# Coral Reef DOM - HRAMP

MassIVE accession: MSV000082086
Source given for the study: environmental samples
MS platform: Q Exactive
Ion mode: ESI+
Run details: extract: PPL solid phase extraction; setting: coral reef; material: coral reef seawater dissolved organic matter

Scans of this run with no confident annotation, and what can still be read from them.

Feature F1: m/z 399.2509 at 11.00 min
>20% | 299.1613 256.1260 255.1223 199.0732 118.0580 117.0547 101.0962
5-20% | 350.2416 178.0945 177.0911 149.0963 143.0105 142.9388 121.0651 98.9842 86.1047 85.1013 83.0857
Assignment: Fragments with one fitting formula: 149.0963 C10H13O+, 121.0651 C8H9O+, 117.0547 C5H9O3+, 101.0962 C6H13O+, 85.1013 C6H13+, 83.0857 C6H11+. No confident formula. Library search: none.

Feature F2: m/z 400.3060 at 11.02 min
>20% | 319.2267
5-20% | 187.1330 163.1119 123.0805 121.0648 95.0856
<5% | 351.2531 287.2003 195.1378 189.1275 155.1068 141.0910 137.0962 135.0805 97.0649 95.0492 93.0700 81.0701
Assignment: Fragments with one fitting formula: 163.1119 C11H15O+, 123.0805 C8H11O+, 121.0648 C8H9O+, 95.0856 C7H11+. No confident formula. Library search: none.

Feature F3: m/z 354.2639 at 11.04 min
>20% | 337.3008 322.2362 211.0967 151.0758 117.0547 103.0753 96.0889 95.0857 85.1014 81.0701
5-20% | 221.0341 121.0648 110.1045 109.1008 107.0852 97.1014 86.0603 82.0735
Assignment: Fragments with one fitting formula: 121.0648 C8H9O+, 117.0547 C5H9O3+, 109.1008 C8H13+, 107.0852 C8H11+, 103.0753 C5H11O2+, 97.1014 C7H13+, 95.0857 C7H11+, 86.0603 C4H8NO+, 85.1014 C6H13+, 81.0701 C6H9+. No confident formula. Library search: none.

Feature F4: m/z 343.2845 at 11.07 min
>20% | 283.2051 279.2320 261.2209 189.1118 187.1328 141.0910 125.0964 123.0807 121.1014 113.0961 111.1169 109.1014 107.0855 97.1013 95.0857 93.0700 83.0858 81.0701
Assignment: Fragments with one fitting formula: 141.0910 C8H13O2+, 125.0964 C8H13O+, 123.0807 C8H11O+, 121.1014 C9H13+, 113.0961 C7H13O+, 111.1169 C8H15+, 109.1014 C8H13+, 107.0855 C8H11+, 97.1013 C7H13+, 95.0857 C7H11+, 93.0700 C7H9+, 83.0858 C6H11+, 81.0701 C6H9+. No confident formula. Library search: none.

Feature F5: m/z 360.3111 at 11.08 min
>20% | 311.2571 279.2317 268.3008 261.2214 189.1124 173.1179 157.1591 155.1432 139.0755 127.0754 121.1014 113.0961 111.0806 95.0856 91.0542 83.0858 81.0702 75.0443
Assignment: Fragments with one fitting formula: 173.1179 C9H17O3+, 157.1591 C10H21O+, 155.1432 C10H19O+, 127.0754 C7H11O2+, 121.1014 C9H13+, 113.0961 C7H13O+, 111.0806 C7H11O+, 95.0856 C7H11+, 91.0542 C7H7+, 83.0858 C6H11+, 81.0702 C6H9+, 75.0443 C3H7O2+. Possible markers: 91.0542 (benzyl or tropylium). No confident formula. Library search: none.

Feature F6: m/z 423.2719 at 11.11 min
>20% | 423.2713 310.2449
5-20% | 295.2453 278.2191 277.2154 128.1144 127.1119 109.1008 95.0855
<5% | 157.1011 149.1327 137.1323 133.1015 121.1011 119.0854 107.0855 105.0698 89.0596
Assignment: Fragments with one fitting formula: 157.1011 C12H13+, 149.1327 C11H17+, 137.1323 C10H17+, 133.1015 C10H13+, 127.1119 C8H15O+, 121.1011 C9H13+, 119.0854 C9H11+, 109.1008 C8H13+, 107.0855 C8H11+, 105.0698 C8H9+, 95.0855 C7H11+, 89.0596 C4H9O2+. No confident formula. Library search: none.

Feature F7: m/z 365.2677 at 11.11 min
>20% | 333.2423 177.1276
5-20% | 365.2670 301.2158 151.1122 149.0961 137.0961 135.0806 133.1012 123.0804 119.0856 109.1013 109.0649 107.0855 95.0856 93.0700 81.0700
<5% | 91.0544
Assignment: Fragments with one fitting formula: 151.1122 C10H15O+, 149.0961 C10H13O+, 137.0961 C9H13O+, 135.0806 C9H11O+, 133.1012 C10H13+, 123.0804 C8H11O+, 119.0856 C9H11+, 109.1013 C8H13+, 109.0649 C7H9O+, 107.0855 C8H11+, 95.0856 C7H11+, 93.0700 C7H9+, 81.0700 C6H9+. No confident formula. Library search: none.

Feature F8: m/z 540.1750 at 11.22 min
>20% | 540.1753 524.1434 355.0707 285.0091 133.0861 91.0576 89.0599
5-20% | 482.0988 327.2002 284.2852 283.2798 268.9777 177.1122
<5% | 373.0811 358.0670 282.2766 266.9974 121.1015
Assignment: Fragments with one fitting formula: 133.0861 C6H13O3+, 89.0599 C4H9O2+. Possible markers: 133.0861 (polyethylene glycol unit), 89.0599 (polyethylene glycol unit). No confident formula. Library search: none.
